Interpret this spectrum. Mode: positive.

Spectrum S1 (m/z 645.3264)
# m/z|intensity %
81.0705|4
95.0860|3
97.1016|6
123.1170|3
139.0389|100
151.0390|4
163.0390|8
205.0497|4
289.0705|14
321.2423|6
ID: Tentative composition C35H49O11+. CE 27.5.
Annotated peaks: 321.2423 C20H33O3+; 289.0705 C15H13O6+; 205.0497 C11H9O4+; 163.0390 C9H7O3+; 151.0390 C8H7O3+; 139.0389 C7H7O3+; 97.1016 C7H13+; 81.0705 C6H9+

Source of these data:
Source given for the study: Morella rubra
Acquired on: Q Exactive
Study: Reference metabolome of Morella rubra, several tissues, redundant spectra removed
